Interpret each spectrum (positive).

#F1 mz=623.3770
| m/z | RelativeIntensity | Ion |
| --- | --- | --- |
| 70.0657 | 31 |  |
| 72.0814 | 48 | C4H10N+ |
| 84.0810 | 289 | C5H10N+ |
| 86.0969 | 64 | C5H12N+ |
| 129.1024 | 1000 | C6H13N2O+ |
| 130.1065 | 38 |  |
| 155.1187 | 40 | C8H15N2O+ |
| 173.1287 | 357 | C8H17N2O2+ |
| 182.0823 | 43 | C9H12NO3+ |
| 196.1079 | 30 |  |
| 201.1236 | 193 | C9H17N2O3+ |
| 225.1608 | 40 | C12H21N2O2+ |
| 240.1352 | 28 |  |
| 242.1867 | 265 | C12H24N3O2+ |
| 258.1468 | 52 |  |
| 281.2003 | 38 |  |
| 325.2260 | 28 |  |
| 339.2059 | 45 |  |
| 343.2346 | 84 | C16H31N4O4+ |
| 357.2139 | 86 | C16H29N4O5+ |
| 442.3047 | 52 |  |
| 623.3760 | 99 | precursor |
Interpretation: Likely formula C30H50N6O8 ([M+H]+, ion C30H51N6O8+). Retention time: 2.2 min.

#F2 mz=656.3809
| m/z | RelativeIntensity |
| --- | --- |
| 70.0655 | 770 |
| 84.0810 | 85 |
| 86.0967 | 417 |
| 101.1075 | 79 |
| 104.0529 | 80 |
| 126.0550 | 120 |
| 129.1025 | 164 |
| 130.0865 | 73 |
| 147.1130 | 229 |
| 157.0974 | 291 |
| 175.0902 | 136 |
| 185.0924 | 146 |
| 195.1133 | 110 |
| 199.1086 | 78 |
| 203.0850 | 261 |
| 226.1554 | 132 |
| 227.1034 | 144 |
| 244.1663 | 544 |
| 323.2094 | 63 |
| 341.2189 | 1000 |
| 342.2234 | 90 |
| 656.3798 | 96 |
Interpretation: By mass alone: 157.0974 C7H13N2O2+, 147.1130 C6H15N2O2+, 130.0865 C6H12NO2+, 129.1025 C6H13N2O+, 126.0550 C6H8NO2+, 101.1075 C5H13N2+, 86.0967 C5H12N+, 84.0810 C5H10N+, 70.0655 C4H8N+. Often a marker: 86.0967 (leucine or isoleucine immonium), 70.0655 (proline immonium); isomers are possible. Formula: undetermined. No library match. Retention time: 2.0 min.

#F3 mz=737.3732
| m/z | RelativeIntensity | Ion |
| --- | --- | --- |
| 70.0655 | 164 | C4H8N+ |
| 86.0967 | 103 | C5H12N+ |
| 110.0714 | 1000 | C5H8N3+ |
| 138.0665 | 109 | C6H8N3O+ |
| 162.1029 | 67 | C9H12N3+ |
| 166.0613 | 215 | C7H8N3O2+ |
| 173.1291 | 92 | C8H17N2O2+ |
| 178.1341 | 122 | C10H16N3+ |
| 206.1290 | 47 | C11H16N3O+ |
| 207.1246 | 58 | C10H15N4O+ |
| 217.1086 | 171 | C11H13N4O+ |
| 223.1557 | 532 | C11H19N4O+ |
| 235.1194 | 887 | C11H15N4O2+ |
| 236.1223 | 55 |  |
| 251.1507 | 603 | C12H19N4O2+ |
| 252.1535 | 53 |  |
| 290.1611 | 71 |  |
| 326.1736 | 52 | C16H20N7O+ |
| 336.1563 | 58 |  |
| 354.1678 | 519 | C17H20N7O2+ |
| 355.1705 | 47 |  |
| 503.2612 | 169 | C24H35N6O6+ |
Interpretation: Likely formula C35H48N10O8 ([M+H]+, ion C35H49N10O8+). Retention time: 2.6 min.

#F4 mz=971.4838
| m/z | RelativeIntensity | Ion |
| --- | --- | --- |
| 70.0656 | 133 | C4H8N+ |
| 110.0714 | 535 | C5H8N3+ |
| 129.1024 | 40 | C6H13N2O+ |
| 138.0666 | 46 | C6H8N3O+ |
| 162.1030 | 82 | C9H12N3+ |
| 166.0612 | 257 | C7H8N3O2+ |
| 170.1872 | 27 |  |
| 173.1284 | 26 |  |
| 178.1335 | 42 | C10H16N3+ |
| 207.1243 | 103 | C10H15N4O+ |
| 217.1091 | 177 | C11H13N4O+ |
| 223.1557 | 217 | C11H19N4O+ |
| 234.1337 | 26 |  |
| 235.1190 | 1000 | C11H15N4O2+ |
| 235.1423 | 51 | C9H15N8+ |
| 236.1221 | 46 |  |
| 251.1504 | 171 | C12H19N4O2+ |
| 293.8152 | 26 |  |
| 326.1742 | 38 |  |
| 336.1575 | 51 | C17H18N7O+ |
| 354.1679 | 606 | C17H20N7O2+ |
| 355.1689 | 61 |  |
Interpretation: Best ion formula, uncertain: C46H63N14O10+. Retention time: 2.5 min.

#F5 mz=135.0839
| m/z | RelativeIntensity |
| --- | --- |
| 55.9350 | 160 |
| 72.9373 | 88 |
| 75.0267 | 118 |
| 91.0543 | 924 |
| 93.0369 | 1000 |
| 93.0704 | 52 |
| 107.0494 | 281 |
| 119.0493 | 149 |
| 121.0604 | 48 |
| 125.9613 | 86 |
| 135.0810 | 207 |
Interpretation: Likely formula C6H14OS ([M+H]+, ion C6H15OS+). Retention time: 1.5 min.

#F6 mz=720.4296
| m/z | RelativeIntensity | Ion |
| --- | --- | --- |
| 70.0655 | 686 | C4H8N+ |
| 72.0811 | 140 | C4H10N+ |
| 84.0809 | 1000 | C5H10N+ |
| 86.0966 | 198 | C5H12N+ |
| 129.1023 | 914 | C6H13N2O+ |
| 185.1649 | 163 | C10H21N2O+ |
| 197.1648 | 111 | C11H21N2O+ |
| 210.1602 | 156 | C11H20N3O+ |
| 212.1393 | 130 | C10H18N3O2+ |
| 230.1501 | 816 | C10H20N3O3+ |
| 238.1553 | 132 | C12H20N3O2+ |
| 256.1657 | 291 | C12H22N3O3+ |
| 270.1812 | 138 | C13H24N3O3+ |
| 279.1341 | 787 | C14H19N2O4+ |
| 311.2080 | 277 | C15H27N4O3+ |
| 329.2186 | 523 | C15H29N4O4+ |
| 341.2552 | 219 | C17H33N4O3+ |
| 343.2341 | 110 | C16H31N4O4+ |
| 369.2499 | 425 |  |
| 392.2177 | 110 | C20H30N3O5+ |
| 414.3080 | 119 | C20H40N5O4+ |
| 442.3027 | 818 |  |
Interpretation: Tentatively CCC(C)C(NC(=O)C(NC(=O)C(CCCCN)NC(=O)C(N)C(C)O)C(C)C)C(=O)N1CCCC1C(=O)NC(Cc1ccc(O)cc1)C(=O)O or a related isomer (C35H57N7O9, [M+H]+). Retention time: 2.6 min.
Possible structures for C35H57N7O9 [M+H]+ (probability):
- CCC(C)C(NC(=O)C(NC(=O)C(CCCCN)NC(=O)C(N)C(C)O)C(C)C)C(=O)N1CCCC1C(=O)NC(Cc1ccc(O)cc1)C(=O)O (14%)
- not listed (86%)

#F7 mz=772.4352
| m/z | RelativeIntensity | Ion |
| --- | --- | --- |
| 70.0656 | 322 | C4H8N+ |
| 84.0447 | 234 | C4H6NO+ |
| 84.0812 | 171 | C5H10N+ |
| 86.0970 | 123 | C5H12N+ |
| 101.0711 | 519 | C4H9N2O+ |
| 129.1023 | 1000 | C6H13N2O+ |
| 130.0656 | 72 | C9H8N+ |
| 159.0922 | 271 | C10H11N2+ |
| 170.0611 | 61 | C11H8NO+ |
| 181.0978 | 73 | C9H13N2O2+ |
| 187.0880 | 96 |  |
| 200.1440 | 109 | C14H18N+ |
| 208.1090 | 126 | C10H14N3O2+ |
| 226.1552 | 491 | C11H20N3O2+ |
| 227.1546 | 56 | C15H19N2+ |
| 239.0984 | 54 | C6H15N4O6+ |
| 248.1621 | 55 | C11H18N7+ |
| 255.1497 | 251 | C16H19N2O+ |
| 272.1759 | 475 | C16H22N3O+ |
| 300.1719 | 138 | C17H22N3O2+ |
| 345.2130 | 353 | C15H29N4O5+ |
| 428.2296 | 62 |  |
Interpretation: Best ion formula, uncertain: C37H58N9O9+. Retention time: 2.5 min.

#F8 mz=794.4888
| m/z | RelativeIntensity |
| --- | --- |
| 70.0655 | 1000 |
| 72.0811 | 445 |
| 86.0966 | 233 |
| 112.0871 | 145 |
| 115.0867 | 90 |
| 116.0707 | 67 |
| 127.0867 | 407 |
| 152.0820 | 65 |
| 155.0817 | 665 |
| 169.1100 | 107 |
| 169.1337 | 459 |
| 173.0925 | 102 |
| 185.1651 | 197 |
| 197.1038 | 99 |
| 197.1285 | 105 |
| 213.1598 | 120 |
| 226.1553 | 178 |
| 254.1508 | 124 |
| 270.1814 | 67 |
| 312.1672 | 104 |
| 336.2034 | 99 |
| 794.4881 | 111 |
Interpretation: By mass alone: 173.0925 C7H13N2O3+, 169.1337 C9H17N2O+, 155.0817 C7H11N2O2+, 152.0820 C7H10N3O+, 127.0867 C6H11N2O+, 116.0707 C5H10NO2+, 115.0867 C5H11N2O+, 112.0871 C5H10N3+, 86.0966 C5H12N+, 72.0811 C4H10N+, 70.0655 C4H8N+. Often a marker: 86.0966 (leucine or isoleucine immonium), 70.0655 (proline immonium); isomers are possible. Formula: undetermined. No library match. Retention time: 2.6 min.

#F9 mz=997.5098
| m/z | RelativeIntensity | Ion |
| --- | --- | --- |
| 70.0655 | 616 | C4H8N+ |
| 84.0447 | 98 | C4H6NO+ |
| 84.0809 | 139 | C5H10N+ |
| 86.0966 | 85 | C5H12N+ |
| 110.0714 | 1000 | C5H8N3+ |
| 129.1023 | 89 | C6H13N2O+ |
| 155.0930 | 355 | C6H11N4O+ |
| 181.0971 | 266 | C9H13N2O2+ |
| 183.1490 | 96 | C10H19N2O+ |
| 191.0815 | 557 | C10H11N2O2+ |
| 209.0922 | 164 | C10H13N2O3+ |
| 217.1185 | 418 | C9H17N2O4+ |
| 249.0981 | 88 |  |
| 266.1246 | 270 |  |
| 314.1717 | 419 |  |
| 318.1553 | 94 | C14H24NO7+ |
| 346.1512 | 498 |  |
| 363.1777 | 594 |  |
| 364.1803 | 71 |  |
| 446.2143 | 119 |  |
| 474.2099 | 446 |  |
| 475.2170 | 69 |  |
Interpretation: Likely formula C46H68N12O13 ([M+H]+, ion C46H69N12O13+). Retention time: 2.6 min.

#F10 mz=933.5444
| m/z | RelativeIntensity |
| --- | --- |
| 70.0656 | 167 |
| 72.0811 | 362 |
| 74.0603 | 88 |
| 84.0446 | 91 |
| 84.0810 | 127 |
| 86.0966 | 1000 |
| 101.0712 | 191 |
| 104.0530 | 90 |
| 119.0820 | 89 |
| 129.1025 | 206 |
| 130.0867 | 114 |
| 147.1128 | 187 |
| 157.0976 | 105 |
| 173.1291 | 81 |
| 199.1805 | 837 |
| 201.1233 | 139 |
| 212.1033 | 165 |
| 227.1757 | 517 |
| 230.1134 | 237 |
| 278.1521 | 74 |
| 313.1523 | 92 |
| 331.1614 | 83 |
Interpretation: By mass alone: 173.1291 C8H17N2O2+, 157.0976 C7H13N2O2+, 147.1128 C6H15N2O2+, 130.0867 C6H12NO2+, 129.1025 C6H13N2O+, 119.0820 C4H11N2O2+, 101.0712 C4H9N2O+, 86.0966 C5H12N+, 84.0810 C5H10N+, 84.0446 C4H6NO+, 74.0603 C3H8NO+, 72.0811 C4H10N+, 70.0656 C4H8N+. Often a marker: 86.0966 (leucine or isoleucine immonium), 70.0656 (proline immonium); isomers are possible. Formula: undetermined. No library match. Retention time: 2.6 min.

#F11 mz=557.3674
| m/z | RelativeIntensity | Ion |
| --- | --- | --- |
| 70.0655 | 596 | C4H8N+ |
| 72.0811 | 123 | C4H10N+ |
| 84.0446 | 222 | C4H6NO+ |
| 84.0810 | 793 | C5H10N+ |
| 86.0966 | 318 | C5H12N+ |
| 110.0715 | 147 | C5H8N3+ |
| 116.0708 | 386 | C5H10NO2+ |
| 129.1024 | 1000 | C6H13N2O+ |
| 183.1494 | 105 | C10H19N2O+ |
| 185.1649 | 192 | C10H21N2O+ |
| 210.1606 | 109 | C11H20N3O+ |
| 212.1396 | 128 | C10H18N3O2+ |
| 229.1550 | 120 | C11H21N2O3+ |
| 230.1503 | 741 | C10H20N3O3+ |
| 256.1660 | 255 | C12H22N3O3+ |
| 311.2081 | 219 | C15H27N4O3+ |
| 329.2186 | 558 | C15H29N4O4+ |
| 341.2560 | 158 | C17H33N4O3+ |
| 369.2503 | 352 | C18H33N4O4+ (loss of C8H16N2O3) |
| 414.3074 | 106 | C20H40N5O4+ (loss of C6H9NO3) |
| 442.3035 | 786 | C21H40N5O5+ (loss of C5H9NO2) |
| 557.3670 | 228 | precursor |
Interpretation: Tentatively CCC(C)C(NC(=O)C(NC(=O)C(CCCCN)NC(=O)C(N)C(C)O)C(C)C)C(=O)N1CCCC1C(=O)O or a related isomer (C26H48N6O7, [M+H]+). Retention time: 2.2 min.
Possible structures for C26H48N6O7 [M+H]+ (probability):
- CCC(C)C(NC(=O)C(NC(=O)C(CCCCN)NC(=O)C(N)C(C)O)C(C)C)C(=O)N1CCCC1C(=O)O (14%)
- not listed (86%)

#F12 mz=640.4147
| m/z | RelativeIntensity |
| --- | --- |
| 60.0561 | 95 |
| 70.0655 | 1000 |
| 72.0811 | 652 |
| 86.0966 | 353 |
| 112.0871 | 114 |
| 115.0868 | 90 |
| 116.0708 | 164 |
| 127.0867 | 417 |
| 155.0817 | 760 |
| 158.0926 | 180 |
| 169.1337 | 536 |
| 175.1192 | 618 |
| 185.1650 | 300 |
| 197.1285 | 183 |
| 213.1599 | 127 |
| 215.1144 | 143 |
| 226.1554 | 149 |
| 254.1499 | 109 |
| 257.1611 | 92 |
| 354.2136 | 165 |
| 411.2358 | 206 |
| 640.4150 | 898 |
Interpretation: By mass alone: 169.1337 C9H17N2O+, 158.0926 C6H12N3O2+, 155.0817 C7H11N2O2+, 127.0867 C6H11N2O+, 116.0708 C5H10NO2+, 115.0868 C5H11N2O+, 112.0871 C5H10N3+, 86.0966 C5H12N+, 72.0811 C4H10N+, 70.0655 C4H8N+. Often a marker: 86.0966 (leucine or isoleucine immonium), 70.0655 (proline immonium); isomers are possible. Formula: undetermined. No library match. Retention time: 2.2 min.

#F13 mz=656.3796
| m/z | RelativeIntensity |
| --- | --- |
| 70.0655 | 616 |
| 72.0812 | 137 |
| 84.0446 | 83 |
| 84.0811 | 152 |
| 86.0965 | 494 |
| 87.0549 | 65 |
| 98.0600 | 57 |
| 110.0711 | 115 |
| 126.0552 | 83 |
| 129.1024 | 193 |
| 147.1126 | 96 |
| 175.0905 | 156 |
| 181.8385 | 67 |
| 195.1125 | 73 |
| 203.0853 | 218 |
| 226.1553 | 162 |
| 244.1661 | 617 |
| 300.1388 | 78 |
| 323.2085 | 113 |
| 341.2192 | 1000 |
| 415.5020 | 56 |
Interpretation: By mass alone: 147.1126 C6H15N2O2+, 129.1024 C6H13N2O+, 126.0552 C6H8NO2+, 110.0711 C5H8N3+, 98.0600 C5H8NO+, 87.0549 C3H7N2O+, 86.0965 C5H12N+, 84.0811 C5H10N+, 84.0446 C4H6NO+, 72.0812 C4H10N+, 70.0655 C4H8N+. Often a marker: 86.0965 (leucine or isoleucine immonium), 84.0811 (lysine or pipecolate immonium), 70.0655 (proline immonium); isomers are possible. Formula: undetermined. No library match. Retention time: 2.5 min.

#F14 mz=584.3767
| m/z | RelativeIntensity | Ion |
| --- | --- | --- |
| 70.0655 | 1000 | C4H8N+ |
| 72.0811 | 92 | C4H10N+ |
| 84.0810 | 116 | C5H10N+ |
| 86.0966 | 98 | C5H12N+ |
| 110.0714 | 414 | C5H8N3+ |
| 115.0867 | 96 | C5H11N2O+ |
| 120.0808 | 117 | C8H10N+ |
| 129.1024 | 159 | C6H13N2O+ |
| 166.0612 | 516 | C7H8N3O2+ |
| 178.1339 | 110 | C10H16N3+ |
| 217.1339 | 433 | C13H17N2O+ |
| 223.1553 | 132 | C11H19N4O+ |
| 226.1190 | 233 | C10H16N3O3+ |
| 234.1240 | 277 | C12H16N3O2+ |
| 235.1200 | 63 | C11H15N4O2+ |
| 237.1236 | 180 | C12H17N2O3+ |
| 242.1501 | 75 | C11H20N3O3+ |
| 245.1287 | 328 | C14H17N2O2+ |
| 251.1505 | 560 | C12H19N4O2+ |
| 334.1764 | 651 | C17H24N3O4+ |
| 335.1798 | 91 |  |
| 357.2139 | 288 | C16H29N4O5+ |
Interpretation: Best ion formula, uncertain: C27H50N7O7+. Retention time: 2.5 min.

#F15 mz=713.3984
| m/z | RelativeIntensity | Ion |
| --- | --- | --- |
| 70.0655 | 314 | C4H8N+ |
| 72.0811 | 225 | C4H10N+ |
| 86.0967 | 37 |  |
| 112.0870 | 212 | C5H10N3+ |
| 113.0711 | 28 |  |
| 115.0866 | 119 | C5H11N2O+ |
| 119.0493 | 21 |  |
| 136.0758 | 1000 | C8H10NO+ |
| 137.0794 | 38 |  |
| 157.1083 | 45 | C6H13N4O+ |
| 235.1443 | 467 | C13H19N2O2+ |
| 236.1473 | 31 |  |
| 239.1504 | 109 | C11H19N4O2+ |
| 263.1391 | 73 | C14H19N2O3+ |
| 275.1505 | 103 | C14H19N4O2+ |
| 295.1645 | 34 |  |
| 321.1556 | 66 |  |
| 402.2145 | 53 | C20H28N5O4+ |
| 419.2402 | 55 |  |
| 434.2408 | 47 | C21H32N5O5+ |
| 600.3134 | 33 |  |
| 713.3993 | 166 | precursor |
Interpretation: Likely formula C35H52N8O8 ([M+H]+, ion C35H53N8O8+). Retention time: 2.7 min.
Possible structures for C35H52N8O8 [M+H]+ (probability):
- CC(C)CC(NC(=O)C(N)CCCN=C(N)N)C(=O)NC(Cc1ccc(O)cc1)C(=O)NC(C(=O)NC(Cc1ccc(O)cc1)C(=O)O)C(C)C (5%)
- CC(C)CC(NC(=O)C(Cc1ccc(O)cc1)NC(=O)C(N)Cc1ccc(O)cc1)C(=O)NC(C(=O)NC(CCCN=C(N)N)C(=O)O)C(C)C (4%)
- CCC(C)C(NC(=O)C(N)CCCNC(=N)N)C(=O)NC(Cc1ccc(O)cc1)C(=O)NC(C(=O)NC(Cc1ccc(O)cc1)C(=O)O)C(C)C (in silico) (3%)
- CC(C)CC(NC(=O)C(CCCNC(=N)N)NC(=O)C(Cc1ccc(O)cc1)NC(=O)C(Cc1ccc(O)cc1)NC(=O)C(N)C(C)C)C(=O)O (in silico) (3%)
- not listed (85%)

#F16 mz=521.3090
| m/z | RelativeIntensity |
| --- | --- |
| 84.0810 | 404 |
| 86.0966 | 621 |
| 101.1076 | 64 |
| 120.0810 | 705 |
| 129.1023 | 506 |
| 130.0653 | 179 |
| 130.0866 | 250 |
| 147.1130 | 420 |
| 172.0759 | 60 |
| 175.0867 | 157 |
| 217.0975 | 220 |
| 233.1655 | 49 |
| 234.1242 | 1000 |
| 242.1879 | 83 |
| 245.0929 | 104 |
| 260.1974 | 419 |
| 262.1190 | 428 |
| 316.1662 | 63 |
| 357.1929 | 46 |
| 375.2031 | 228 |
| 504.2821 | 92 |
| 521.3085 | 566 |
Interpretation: By mass alone: 147.1130 C6H15N2O2+, 130.0866 C6H12NO2+, 130.0653 C9H8N+, 129.1023 C6H13N2O+, 120.0810 C8H10N+, 101.1076 C5H13N2+, 86.0966 C5H12N+, 84.0810 C5H10N+. Often a marker: 130.0653 (indole methylene), 120.0810 (phenylalanine immonium), 86.0966 (leucine or isoleucine immonium); isomers are possible. Ranked ion formulas (unconfirmed): C25H41N6O6+, score 0.39. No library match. Retention time: 2.1 min.

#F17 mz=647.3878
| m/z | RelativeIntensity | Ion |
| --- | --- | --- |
| 60.0561 | 86 |  |
| 70.0655 | 1000 | C4H8N+ |
| 72.0811 | 146 | C4H10N+ |
| 86.0966 | 229 | C5H12N+ |
| 98.0602 | 55 | C5H8NO+ |
| 112.0869 | 89 | C5H10N3+ |
| 115.0867 | 88 | C5H11N2O+ |
| 116.0707 | 95 | C5H10NO2+ |
| 129.1027 | 57 | C6H13N2O+ |
| 136.0758 | 326 | C8H10NO+ |
| 142.0977 | 95 | C6H12N3O+ |
| 158.0924 | 147 | C6H12N3O2+ |
| 175.1191 | 624 | C6H15N4O2+ |
| 183.1494 | 239 | C10H19N2O+ |
| 211.1443 | 244 | C11H19N2O2+ |
| 233.1288 | 390 | C13H17N2O2+ |
| 235.1443 | 140 | C13H19N2O2+ |
| 257.1612 | 109 | C11H21N4O3+ |
| 261.1238 | 300 | C14H17N2O3+ |
| 274.1873 | 61 | C11H24N5O3+ |
| 374.2089 | 63 | C20H28N3O4+ |
| 647.3882 | 450 | precursor |
Interpretation: Likely formula C31H50N8O7 ([M+H]+, ion C31H51N8O7+). Retention time: 2.5 min.
Possible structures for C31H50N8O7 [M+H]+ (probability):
- CC(C)CC(NC(=O)C(Cc1ccc(O)cc1)NC(=O)C1CCCN1C(=O)C(N)C(C)C)C(=O)NC(CCCN=C(N)N)C(=O)O (7%)
- CC(C)CC(NC(=O)C(Cc1ccc(O)cc1)NC(=O)C(N)C(C)C)C(=O)N1CCCC1C(=O)NC(CCCN=C(N)N)C(=O)O (7%)
- CCC(C)C(NC(=O)C(Cc1ccc(O)cc1)NC(=O)C1CCCN1C(=O)C(N)C(C)C)C(=O)NC(CCCNC(=N)N)C(=O)O (in silico) (4%)
- CC(C)CC(NC(=O)C(Cc1ccc(O)cc1)NC(=O)C(N)CCCN=C(N)N)C(=O)N1CCCC1C(=O)NC(C(=O)O)C(C)C (4%)
- not listed (78%)

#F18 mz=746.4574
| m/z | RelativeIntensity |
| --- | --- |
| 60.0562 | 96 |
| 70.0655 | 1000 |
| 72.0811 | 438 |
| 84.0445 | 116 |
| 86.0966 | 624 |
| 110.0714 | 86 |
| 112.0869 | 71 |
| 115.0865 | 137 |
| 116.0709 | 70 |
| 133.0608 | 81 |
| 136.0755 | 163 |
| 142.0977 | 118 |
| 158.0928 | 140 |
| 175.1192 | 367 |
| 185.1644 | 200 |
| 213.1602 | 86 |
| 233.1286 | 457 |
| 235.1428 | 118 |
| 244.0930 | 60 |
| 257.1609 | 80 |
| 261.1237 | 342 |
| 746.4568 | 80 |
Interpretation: By mass alone: 158.0928 C6H12N3O2+, 142.0977 C6H12N3O+, 136.0755 C8H10NO+, 116.0709 C5H10NO2+, 115.0865 C5H11N2O+, 112.0869 C5H10N3+, 110.0714 C5H8N3+, 86.0966 C5H12N+, 84.0445 C4H6NO+, 72.0811 C4H10N+, 70.0655 C4H8N+. Often a marker: 136.0755 (tyrosine immonium), 86.0966 (leucine or isoleucine immonium), 70.0655 (proline immonium); isomers are possible. Formula: undetermined. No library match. Retention time: 2.7 min.

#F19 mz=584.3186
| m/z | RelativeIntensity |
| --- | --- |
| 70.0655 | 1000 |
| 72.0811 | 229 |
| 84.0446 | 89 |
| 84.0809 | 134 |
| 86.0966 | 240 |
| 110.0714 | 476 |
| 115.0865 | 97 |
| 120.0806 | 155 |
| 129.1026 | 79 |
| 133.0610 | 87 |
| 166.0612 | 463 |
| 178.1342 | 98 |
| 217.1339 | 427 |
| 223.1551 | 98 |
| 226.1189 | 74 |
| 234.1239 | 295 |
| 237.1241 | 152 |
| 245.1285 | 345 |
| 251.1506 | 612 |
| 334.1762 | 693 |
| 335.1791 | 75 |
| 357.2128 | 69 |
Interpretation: By mass alone: 129.1026 C6H13N2O+, 120.0806 C8H10N+, 115.0865 C5H11N2O+, 110.0714 C5H8N3+, 86.0966 C5H12N+, 84.0809 C5H10N+, 84.0446 C4H6NO+, 72.0811 C4H10N+, 70.0655 C4H8N+. Often a marker: 120.0806 (phenylalanine immonium), 110.0714 (histidine immonium), 86.0966 (leucine or isoleucine immonium); isomers are possible. Formula: undetermined. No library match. Retention time: 2.5 min.

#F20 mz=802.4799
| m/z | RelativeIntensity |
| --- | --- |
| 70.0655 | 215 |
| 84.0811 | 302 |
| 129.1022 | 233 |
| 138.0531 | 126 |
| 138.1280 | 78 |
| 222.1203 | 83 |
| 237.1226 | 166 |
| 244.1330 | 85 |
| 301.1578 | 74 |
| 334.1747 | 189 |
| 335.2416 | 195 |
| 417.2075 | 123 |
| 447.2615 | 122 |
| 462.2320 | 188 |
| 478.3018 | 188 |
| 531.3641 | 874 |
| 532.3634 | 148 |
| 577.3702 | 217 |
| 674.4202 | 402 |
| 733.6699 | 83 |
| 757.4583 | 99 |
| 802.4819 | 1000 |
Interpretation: Precursor loses CH3NO to 757.4583. By mass alone: 138.1280 C9H16N+, 129.1022 C6H13N2O+, 84.0811 C5H10N+, 70.0655 C4H8N+. Often a marker: 84.0811 (lysine or pipecolate immonium), 70.0655 (proline immonium); isomers are possible. Formula: undetermined. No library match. Retention time: 2.6 min.

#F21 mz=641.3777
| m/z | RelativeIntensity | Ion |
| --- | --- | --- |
| 70.0655 | 530 | C4H8N+ |
| 84.0810 | 752 | C5H10N+ |
| 86.0965 | 52 | C5H12N+ |
| 110.0714 | 1000 | C5H8N3+ |
| 129.1024 | 143 | C6H13N2O+ |
| 166.0620 | 87 | C7H8N3O2+ |
| 221.1399 | 423 |  |
| 224.1766 | 135 | C12H22N3O+ |
| 233.1398 | 102 | C12H17N4O+ |
| 234.1241 | 65 | C12H16N3O2+ |
| 235.1197 | 183 | C11H15N4O2+ |
| 251.1511 | 176 | C12H19N4O2+ |
| 263.1394 | 384 | C14H19N2O3+ |
| 279.1468 | 104 | C15H21NO4+• |
| 351.2513 | 83 | C17H31N6O2+ |
| 361.2354 | 225 | C18H29N6O2+ |
| 364.1766 | 178 |  |
| 379.2463 | 391 | C18H31N6O3+ |
| 382.1878 | 145 | C20H24N5O3+ |
| 383.1920 | 61 |  |
| 400.1999 | 118 | C22H28N2O5+• |
| 641.3813 | 137 | precursor |
Interpretation: Tentatively CCC(C)C(NC(=O)C(N)CCCCN)C(=O)NC(Cc1cnc[nH]1)C(=O)N1CCCC1C(=O)NC(Cc1ccccc1)C(=O)O or a related isomer (C32H48N8O6, [M+H]+). Likely class: Polypeptides. Retention time: 2.1 min.
Possible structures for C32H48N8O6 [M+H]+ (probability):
- CCC(C)C(NC(=O)C(N)CCCCN)C(=O)NC(Cc1cnc[nH]1)C(=O)N1CCCC1C(=O)NC(Cc1ccccc1)C(=O)O (24%)
- CC(C)CC(NC(=O)C(N)CCCCN)C(=O)NC(Cc1cnc[nH]1)C(=O)N1CCCC1C(=O)NC(Cc1ccccc1)C(=O)O (in silico) (4%)
- not listed (72%)

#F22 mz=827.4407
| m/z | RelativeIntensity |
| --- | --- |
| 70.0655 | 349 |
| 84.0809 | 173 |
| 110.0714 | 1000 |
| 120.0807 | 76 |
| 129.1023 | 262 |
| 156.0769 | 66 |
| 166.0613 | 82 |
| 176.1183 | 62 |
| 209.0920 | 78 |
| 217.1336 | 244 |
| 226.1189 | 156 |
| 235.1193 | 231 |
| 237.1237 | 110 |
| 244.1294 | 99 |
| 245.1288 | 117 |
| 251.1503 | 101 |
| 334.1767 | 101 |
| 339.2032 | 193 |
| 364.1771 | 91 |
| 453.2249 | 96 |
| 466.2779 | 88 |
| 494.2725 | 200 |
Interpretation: By mass alone: 156.0769 C6H10N3O2+, 129.1023 C6H13N2O+, 120.0807 C8H10N+, 110.0714 C5H8N3+, 84.0809 C5H10N+, 70.0655 C4H8N+. Often a marker: 110.0714 (histidine immonium), 84.0809 (lysine or pipecolate immonium), 70.0655 (proline immonium); isomers are possible. Formula: undetermined. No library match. Retention time: 2.4 min.

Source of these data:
Acquired on: Q Exactive
Study design: Cheese-associated bacterial cultures were grown under different levels of iron limitation, with and without added iron, and extracted with methanol to look for siderophores. Cultures of two isolates and a CCA medium series are compared across dilution levels of the medium.
Run details: run type: medium control
Project: Cheese culture extracts 20190516
Keywords: cheese, bacteria, siderophore
